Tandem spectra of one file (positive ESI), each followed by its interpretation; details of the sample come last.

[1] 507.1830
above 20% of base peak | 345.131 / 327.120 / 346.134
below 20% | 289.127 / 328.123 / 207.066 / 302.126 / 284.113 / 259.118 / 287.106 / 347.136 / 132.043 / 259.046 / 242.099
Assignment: Ion C23H32NaO11+, likely [M+Na]+ of C23H32O11; structure open. Estimated probability 0.80. Eluted at 0.6 min.
Fragment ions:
207.066 C11H11O4+
259.118 C12H19O6+
289.127 C13H21O7+
327.120 C17H20NaO5+ (loss of C6H12O6)
345.131 C17H22NaO6+ (loss of C6H10O5)

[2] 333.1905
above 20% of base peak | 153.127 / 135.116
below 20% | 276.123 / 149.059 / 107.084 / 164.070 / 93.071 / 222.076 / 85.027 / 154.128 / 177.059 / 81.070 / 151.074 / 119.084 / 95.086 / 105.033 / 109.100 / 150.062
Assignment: Mass differences fit C6H12O6 to 153.127. Small ions: 153.127 C10H17O+, 135.116 C10H15+. Candidate ion formulas, none certain: C16H29O7+ 0.20. Eluted at 2.8 min.

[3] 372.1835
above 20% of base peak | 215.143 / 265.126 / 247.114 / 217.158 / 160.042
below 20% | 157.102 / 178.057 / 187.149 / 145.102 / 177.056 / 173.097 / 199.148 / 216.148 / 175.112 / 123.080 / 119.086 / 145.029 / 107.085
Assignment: Small ions: 123.080 C8H11O+, 119.086 C9H11+, 107.085 C8H11+. Eluted at 2.4 min.

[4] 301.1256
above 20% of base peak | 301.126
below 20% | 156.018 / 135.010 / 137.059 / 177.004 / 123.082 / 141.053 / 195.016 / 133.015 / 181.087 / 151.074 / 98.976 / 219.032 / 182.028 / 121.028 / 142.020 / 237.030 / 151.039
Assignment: Unknown. Eluted at 0.7 min.

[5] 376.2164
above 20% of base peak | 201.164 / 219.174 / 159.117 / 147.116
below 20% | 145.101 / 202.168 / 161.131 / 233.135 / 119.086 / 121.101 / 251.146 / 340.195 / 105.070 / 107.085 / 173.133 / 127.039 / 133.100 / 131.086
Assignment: Mass differences fit 2 H2O to 340.195. Small ions: 173.133 C13H17+, 159.117 C12H15+, 147.116 C11H15+, 145.101 C11H13+, 133.100 C10H13+, 131.086 C10H11+, 127.039 C6H7O3+, 121.101 C9H13+. Eluted at 1.8 min.

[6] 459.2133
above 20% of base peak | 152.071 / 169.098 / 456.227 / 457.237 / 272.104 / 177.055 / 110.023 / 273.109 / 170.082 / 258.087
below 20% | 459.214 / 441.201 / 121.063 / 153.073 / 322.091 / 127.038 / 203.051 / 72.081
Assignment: Small ions: 110.023 C5H4NO2+. Eluted at 2.9 min.

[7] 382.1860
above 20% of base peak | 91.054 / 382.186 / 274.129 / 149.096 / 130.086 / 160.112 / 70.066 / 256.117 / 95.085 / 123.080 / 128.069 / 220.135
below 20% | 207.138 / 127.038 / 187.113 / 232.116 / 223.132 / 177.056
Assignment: Best ion formula, uncertain: C19H28NO7+. The call may need more than this one scan. Estimated probability 0.54. Eluted at 3.1 min.
Fragment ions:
70.066 C4H8N+
91.054 C7H7+
95.085 C7H11+
123.080 C8H11O+
127.038 C6H7O3+
128.069 C6H10NO2+
130.086 C6H12NO2+
149.096 C10H13O+
160.112 C11H14N+
207.138 C13H19O2+ (loss of C6H9NO5)
223.132 C13H19O3+ (loss of C6H9NO4)
256.117 C12H18NO5+ (loss of C7H10O2)
274.129 C12H20NO6+ (loss of C7H8O)
382.186 precursor

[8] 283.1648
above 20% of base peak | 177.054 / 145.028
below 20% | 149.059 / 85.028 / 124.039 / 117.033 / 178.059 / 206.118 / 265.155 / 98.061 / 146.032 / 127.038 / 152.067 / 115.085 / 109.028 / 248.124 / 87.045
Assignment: Candidate ion formulas, none certain: C14H23N2O4+ 0.71. Top candidate: [M+H]+ of C14H22N2O4. Under C14H23N2O4+: fragment formulas: 206.118 C12H16NO2+, 149.059 C9H9O2+, 145.028 C9H5O2+, 127.038 C6H7O3+, 124.039 C6H6NO2+, 117.033 C8H5O+, 98.061 C5H8NO+, 85.028 C4H5O2+. Eluted at 0.4 min.

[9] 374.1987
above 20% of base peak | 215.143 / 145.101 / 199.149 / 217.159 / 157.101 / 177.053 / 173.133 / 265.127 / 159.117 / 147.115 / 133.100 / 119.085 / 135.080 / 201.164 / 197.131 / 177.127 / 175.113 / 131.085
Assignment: Small ions: 173.133 C13H17+, 157.101 C12H13+, 145.101 C11H13+, 135.080 C9H11O+, 131.085 C10H11+, 119.085 C9H11+. Eluted at 2.9 min.

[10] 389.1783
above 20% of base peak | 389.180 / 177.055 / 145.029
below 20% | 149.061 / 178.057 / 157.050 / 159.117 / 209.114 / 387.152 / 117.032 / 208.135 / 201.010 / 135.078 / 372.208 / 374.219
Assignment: Small ions: 159.117 C12H15+, 157.050 C8H5N4+. Eluted at 1.1 min.

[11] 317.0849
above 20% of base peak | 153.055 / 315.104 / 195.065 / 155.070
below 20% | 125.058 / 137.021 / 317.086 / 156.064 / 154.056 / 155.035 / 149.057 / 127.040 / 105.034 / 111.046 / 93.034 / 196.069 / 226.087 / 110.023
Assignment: Mass differences fit C6H12O6 to 137.021. Small ions: 155.070 C8H11O3+, 153.055 C8H9O3+. Eluted at 0.6 min.

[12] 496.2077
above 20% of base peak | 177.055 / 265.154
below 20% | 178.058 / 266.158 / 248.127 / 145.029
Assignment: Candidate ion formulas, none certain: C26H30N3O7+ 0.49. Eluted at 2.0 min.

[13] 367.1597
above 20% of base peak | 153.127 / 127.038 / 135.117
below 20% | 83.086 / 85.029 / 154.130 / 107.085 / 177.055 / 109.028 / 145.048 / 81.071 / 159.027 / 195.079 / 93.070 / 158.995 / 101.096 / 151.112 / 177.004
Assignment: Ion C15H27O10+, likely [M+H]+ of C15H26O10; structure open. Estimated probability 0.73. Eluted at 2.8 min.
Fragment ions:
81.071 C6H9+
83.086 C6H11+
85.029 C4H5O2+
93.070 C7H9+
101.096 C6H13O+
107.085 C8H11+
109.028 C6H5O2+
127.038 C6H7O3+
135.117 C10H15+
151.112 C10H15O+
153.127 C10H17O+
177.055 C10H9O3+ (loss of C5H18O7)

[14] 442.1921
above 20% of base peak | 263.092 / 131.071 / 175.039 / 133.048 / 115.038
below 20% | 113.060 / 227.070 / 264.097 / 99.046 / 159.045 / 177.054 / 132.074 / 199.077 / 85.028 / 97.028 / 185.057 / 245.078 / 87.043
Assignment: Best ion formula, uncertain: C17H32NO12+. Estimated probability 0.55. Eluted at 2.0 min.
Fragment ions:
85.028 C4H5O2+
87.043 C4H7O2+
97.028 C5H5O2+
113.060 C6H9O2+
115.038 C5H7O3+
131.071 C6H11O3+
159.045 C10H7O2+
175.039 C10H7O3+
177.054 C10H9O3+
227.070 C14H11O3+
263.092 C14H15O5+ (loss of C3H17NO7)

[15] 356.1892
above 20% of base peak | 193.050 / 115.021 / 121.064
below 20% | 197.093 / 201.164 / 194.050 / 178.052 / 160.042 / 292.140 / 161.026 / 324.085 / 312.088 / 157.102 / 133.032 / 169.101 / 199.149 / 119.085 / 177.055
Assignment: Small ions: 169.101 C13H13+. Candidate ion formulas, none certain: C18H30NO4S+ 0.41. Eluted at 3.0 min.

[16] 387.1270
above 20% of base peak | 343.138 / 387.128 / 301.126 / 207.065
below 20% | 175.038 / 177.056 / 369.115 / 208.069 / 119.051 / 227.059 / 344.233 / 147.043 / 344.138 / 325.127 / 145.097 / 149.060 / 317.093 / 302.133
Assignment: Mass differences fit CO2 to 343.138, C3H2O3 to 301.126. Small ions: 145.097 C6H13N2O2+. Eluted at 2.3 min.

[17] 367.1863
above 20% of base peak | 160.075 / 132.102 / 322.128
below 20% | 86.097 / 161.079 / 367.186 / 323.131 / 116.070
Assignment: Tentatively CN(C)CCc1c[nH]c2ccc(OC3OC(CO)C(O)C(O)C3O)cc12 or a related isomer (C18H26N2O6, [M+H]+). Estimated probability 0.52. Eluted at 0.4 min.
Ranked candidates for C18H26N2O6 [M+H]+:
CN(C)CCc1c[nH]c2ccc(OC3OC(CO)C(O)C(O)C3O)cc12 0.52
CN(C)CCc1c[nH]c2cc(OC3OC(CO)C(O)C(O)C3O)ccc12 0.18
none of these 0.30
Fragment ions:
86.097 C5H12N+
132.102 C6H14NO2+
160.075 C10H10NO+
322.128 C16H20NO6+ (loss of C2H7N)
367.186 precursor

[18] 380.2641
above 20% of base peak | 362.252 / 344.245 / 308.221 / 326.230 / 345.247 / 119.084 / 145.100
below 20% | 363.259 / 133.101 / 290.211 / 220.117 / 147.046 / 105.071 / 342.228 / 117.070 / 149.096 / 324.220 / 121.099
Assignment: Best ion formula, uncertain: C18H38NO7+. Eluted at 0.8 min.

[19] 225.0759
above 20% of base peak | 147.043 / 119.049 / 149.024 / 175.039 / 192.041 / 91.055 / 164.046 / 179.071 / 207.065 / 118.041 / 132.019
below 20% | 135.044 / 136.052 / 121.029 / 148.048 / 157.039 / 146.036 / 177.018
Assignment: [M+H]+ of C11H12O5; probably Sinapic acid, COc1cc(C=CC(=O)O)cc(OC)c1O or a near isomer. Class: Cinnamic acids and derivatives. Estimated probability 0.72. Eluted at 3.1 min.
Ranked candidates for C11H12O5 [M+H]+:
Sinapic acid, COc1cc(C=CC(=O)O)cc(OC)c1O 0.37
3-(3-hydroxy-4,5-dimethoxyphenyl)prop-2-enoic acid, COc1cc(C=CC(=O)O)cc(O)c1OC 0.08
none of these 0.55
Fragment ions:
91.055 C7H7+ (loss of C4H6O5)
118.041 C8H6O+•
119.049 C8H7O+ (loss of C3H6O4)
121.029 C7H5O2+ (loss of C4H8O3)
135.044 C8H7O2+ (loss of C3H6O3)
136.052 C8H8O2+•
146.036 C9H6O2+•
147.043 C9H7O2+ (loss of C2H6O3)
149.024 C8H5O3+ (loss of C3H8O2)
164.046 C9H8O3+•
175.039 C10H7O3+ (loss of CH6O2)
177.018 C9H5O4+ (loss of C2H8O)
179.071 C10H11O3+ (loss of CH2O2)
192.041 C10H8O4+•
207.065 C11H11O4+ (loss of H2O)

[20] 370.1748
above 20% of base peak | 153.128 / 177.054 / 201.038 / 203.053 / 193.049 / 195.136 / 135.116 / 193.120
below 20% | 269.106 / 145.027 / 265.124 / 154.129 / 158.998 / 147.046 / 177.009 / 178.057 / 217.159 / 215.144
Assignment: Small ions: 135.116 C10H15+. Eluted at 2.3 min.

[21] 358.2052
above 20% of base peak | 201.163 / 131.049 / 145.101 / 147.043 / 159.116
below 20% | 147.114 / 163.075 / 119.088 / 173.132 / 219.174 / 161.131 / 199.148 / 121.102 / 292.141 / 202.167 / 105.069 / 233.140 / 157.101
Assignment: Small ions: 173.132 C13H17+, 159.116 C12H15+, 157.101 C12H13+, 145.101 C11H13+. Candidate ion formulas, none certain: C18H32NO4S+ 0.33. Eluted at 1.8 min.

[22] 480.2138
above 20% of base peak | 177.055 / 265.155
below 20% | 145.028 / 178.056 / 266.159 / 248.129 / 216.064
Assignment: Candidate ion formulas, none certain: C21H35N3NaO6S+ 0.21. Eluted at 1.8 min.

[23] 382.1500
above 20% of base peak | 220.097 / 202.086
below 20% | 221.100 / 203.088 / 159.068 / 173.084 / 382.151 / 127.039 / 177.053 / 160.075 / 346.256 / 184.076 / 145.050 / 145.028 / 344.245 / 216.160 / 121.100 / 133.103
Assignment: Mass differences fit C6H10O5 to 220.097, C6H12O6 to 202.086. Small ions: 127.039 C6H7O3+. Eluted at 1.3 min.

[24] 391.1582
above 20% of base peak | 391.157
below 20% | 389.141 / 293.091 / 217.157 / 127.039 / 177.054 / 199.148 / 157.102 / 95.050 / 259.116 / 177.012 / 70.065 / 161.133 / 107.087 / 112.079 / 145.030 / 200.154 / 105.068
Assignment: Mass differences fit C5H8O4 to 259.116. Small ions: 161.133 C12H17+, 127.039 C6H7O3+, 70.065 C4H8N+. Eluted at 2.0 min.

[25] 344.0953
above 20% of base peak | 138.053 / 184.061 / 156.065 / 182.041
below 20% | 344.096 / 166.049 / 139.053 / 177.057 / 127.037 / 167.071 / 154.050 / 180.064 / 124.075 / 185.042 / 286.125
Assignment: Mass differences fit C6H10O5 to 182.041. Small ions: 156.065 C7H10NO3+. Eluted at 0.5 min.

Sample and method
Source given for the study: food metagenome
Acquired on: maXis
Preparation in this study: Standard ethanol extraction; C18 reversed-phase UHPLC; Bruker maXis Impact QTOF, positive polarity data-dependent LC-MS/MS.
Method: dilution 1x
Extract: ethanol
Project: GFOP - Food - Plate16 fruit/veg
Accession: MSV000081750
